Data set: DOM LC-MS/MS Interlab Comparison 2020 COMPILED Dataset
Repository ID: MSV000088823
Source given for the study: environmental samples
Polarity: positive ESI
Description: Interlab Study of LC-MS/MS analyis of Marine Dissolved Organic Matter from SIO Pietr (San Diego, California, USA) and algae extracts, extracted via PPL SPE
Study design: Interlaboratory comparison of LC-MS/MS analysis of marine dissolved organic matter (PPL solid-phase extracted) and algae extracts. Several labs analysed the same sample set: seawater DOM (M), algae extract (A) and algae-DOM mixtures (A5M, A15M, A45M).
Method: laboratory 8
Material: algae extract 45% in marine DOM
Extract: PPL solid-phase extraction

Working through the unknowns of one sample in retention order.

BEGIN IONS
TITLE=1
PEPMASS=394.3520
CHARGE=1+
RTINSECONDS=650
57.0706 43 C4H9+
69.0705 4
71.0862 45 C5H11+
77.0602 4
81.0703 4 C6H9+
85.1017 34 C6H13+
87.0447 4 C4H7O2+
89.0602 77
95.0860 4
99.1172 5 C7H15+
103.0391 4 C4H7O3+
107.0704 6 C4H11O3+
111.1172 4
113.1326 5 C8H17+
116.0356 4
126.0697 4
130.0862 7
133.0859 45
151.0963 11 C6H15O4+
163.0961 5 C7H15O4+
177.1121 9
195.1228 74 C8H19O5+
204.1010 4
209.1022 5
214.8994 15
214.9120 100
257.2941 4
284.3318 4 C19H42N+
313.3875 4
321.2362 4
343.0896 4
353.2407 4
377.2987 7
377.3257 95 C21H45O5+ (NH3 lost)
394.3484 23
END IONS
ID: Ion C21H48NO5+, likely [M+NH4]+ of C21H44O5; structure open. Likely class: Organooxygen compounds. Confidence 0.92.
Ranked candidates for C21H44O5 [M+NH4]+: 2-[2-[2-(2-tridecoxyethoxy)ethoxy]ethoxy]ethanol, CCCCCCCCCCCCCOCCOCCOCCOCCO (49%); 2-[2-[2-[2-(11-methyldodecoxy)ethoxy]ethoxy]ethoxy]ethanol, CC(C)CCCCCCCCCCOCCOCCOCCOCCO (6%); none of these (45%)

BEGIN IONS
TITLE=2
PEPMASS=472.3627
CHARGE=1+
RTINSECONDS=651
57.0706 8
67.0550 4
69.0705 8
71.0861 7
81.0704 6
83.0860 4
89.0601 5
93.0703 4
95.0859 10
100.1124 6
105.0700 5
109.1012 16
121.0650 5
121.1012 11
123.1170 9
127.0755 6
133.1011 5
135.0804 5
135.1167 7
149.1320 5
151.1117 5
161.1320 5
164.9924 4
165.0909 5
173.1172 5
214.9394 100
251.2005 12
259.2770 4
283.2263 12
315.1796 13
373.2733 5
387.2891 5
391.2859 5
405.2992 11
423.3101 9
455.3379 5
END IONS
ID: Ion C26H50NO6+, likely [M+NH4]+ of C26H46O6; structure open. Some main peaks are unassigned, so the spectrum may be mixed.

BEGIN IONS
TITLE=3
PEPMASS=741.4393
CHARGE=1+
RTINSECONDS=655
62.0577 6
79.9927 4
87.1212 4
95.0857 7 C7H11+
106.0705 5
107.0859 6 C8H11+
108.9306 4
109.1016 5 C8H13+
121.1017 5 C9H13+
267.1202 13 C12H20NaO5+
301.6853 9
313.2738 6 C19H37O3+
367.8825 5
439.2007 6
485.1987 15 C21H34NaO11+
497.3084 35 C25H46NaO8+
741.4396 100 precursor
END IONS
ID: Ion C37H66NaO13+, likely [M+Na]+ of C37H66O13; structure open. A better scan would help confirm this. Confidence 0.76.

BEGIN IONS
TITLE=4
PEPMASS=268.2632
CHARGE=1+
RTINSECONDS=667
55.0549 7 C4H7+
57.0706 8 C4H9+
69.0706 15 C5H9+
71.0861 5 C5H11+
72.0450 4 C3H6NO+
73.0291 23
81.0704 11 C6H9+
83.0861 20 C6H11+
86.0603 5 C4H8NO+
93.0704 6 C7H9+
95.0859 12 C7H11+
97.0653 7 C6H9O+
97.1016 19 C7H13+
100.0758 5 C5H10NO+
109.1013 9 C8H13+
111.0807 5 C7H11O+
111.1170 11 C8H15+
114.0915 8 C6H12NO+
121.1013 8 C9H13+
124.0583 4
125.0961 7 C8H13O+
128.1070 7 C7H14NO+
135.1167 14 C10H15+
137.1321 4 C10H17+
138.0983 3
139.1116 4 C9H15O+
142.1226 5 C8H16NO+
149.1326 7
163.1478 4
183.8951 3
215.2685 12
218.1988 4
233.2261 20 C17H29+ (H2O + NH3 lost)
251.2365 17 C17H31O+ (NH3 lost)
255.8792 3
268.2633 100 precursor
END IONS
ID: Composition C17H34NO+; not identified further. Likely class: Fatty Acyls. Confidence 1.00.

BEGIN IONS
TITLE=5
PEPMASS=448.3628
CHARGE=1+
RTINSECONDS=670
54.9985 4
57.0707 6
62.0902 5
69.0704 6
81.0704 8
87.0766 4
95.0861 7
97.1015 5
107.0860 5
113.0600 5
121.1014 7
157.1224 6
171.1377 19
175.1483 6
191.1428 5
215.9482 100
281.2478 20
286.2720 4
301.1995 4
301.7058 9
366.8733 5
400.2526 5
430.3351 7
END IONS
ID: Tentative composition C24H50NO6+. Another ion of the same compound would help confirm this. Some main peaks are unassigned, so the spectrum may be mixed.

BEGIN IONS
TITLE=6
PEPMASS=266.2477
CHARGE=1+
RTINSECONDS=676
69.0704 2 C5H9+
82.0656 1
93.0702 1
95.0856 1
97.1016 1
100.1125 5 C6H14N+
121.1014 8 C9H13+
128.1434 7 C8H18N+
138.1277 42 C9H16N+
215.1997 6
215.2128 15
225.1959 37
266.2476 100 precursor
END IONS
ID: Composition C17H32NO+; not identified further. A better scan would help confirm this. Confidence 0.95.

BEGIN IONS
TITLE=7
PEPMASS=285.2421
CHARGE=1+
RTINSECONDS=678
57.0707 13 C4H9+
67.0549 8 C5H7+
69.0706 10 C5H9+
81.0705 22 C6H9+
83.0861 14 C6H11+
93.0704 4 C7H9+
95.0860 18 C7H11+
97.1017 14 C7H13+
107.0857 4
109.1016 11 C8H13+
111.1171 7 C8H15+
113.0963 4 C7H13O+
119.0856 9 C9H11+
121.1014 10 C9H13+
123.1171 9 C9H15+
125.0961 4 C8H13O+
133.1011 12 C10H13+
135.1169 8 C10H15+
137.0962 5 C9H13O+
137.1324 5 C10H17+
139.1119 5 C9H15O+
147.1169 9 C11H15+
151.1118 4 C10H15O+
151.1484 7 C11H19+
156.1383 7
161.1322 7
187.1485 5 C14H19+ (C3H14O3 lost)
190.9533 5
193.1951 8 C14H25+ (C3H8O3 lost)
214.9007 100
214.9136 17
217.1953 25 C16H25+ (CH8O3 lost)
235.2054 29 C16H27O+ (CH6O2 lost)
239.1060 7
274.3091 4
285.2411 15 precursor
END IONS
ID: Composition C17H33O3+; not identified further. Confidence 1.00.

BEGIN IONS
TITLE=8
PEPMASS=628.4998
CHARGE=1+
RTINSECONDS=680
55.0550 2
57.0706 3
67.0548 2
71.0862 4 C5H11+
74.0971 6
78.0357 2
81.0706 3
87.0446 7 C4H7O2+
89.0602 100 C4H9O2+
91.0317 2
95.0860 3
99.0295 2
100.1123 3
107.0707 3
109.1013 2
120.9079 2
130.0864 9
133.0860 75 C6H13O3+
165.1278 2
177.1121 23 C8H17O4+
193.0627 5
194.2508 2
221.1383 6 C10H21O5+
301.7069 5
313.2733 6 C19H37O3+
371.2272 4 C16H35O9+
375.0576 3
415.2533 44 C18H39O10+
431.2917 10
546.0355 4
608.6555 2
628.4978 6 precursor
END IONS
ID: Ion C32H70NO10+, likely [M+NH4]+ of C32H66O10; structure open. Likely class: Organooxygen compounds. Confidence 0.89.
Ranked candidates for C32H66O10 [M+NH4]+: CCCCCCCCCCCCCCOCCOCCOCCOCCOCCOCCOCCOCCOCCO (50%); none of these (50%)
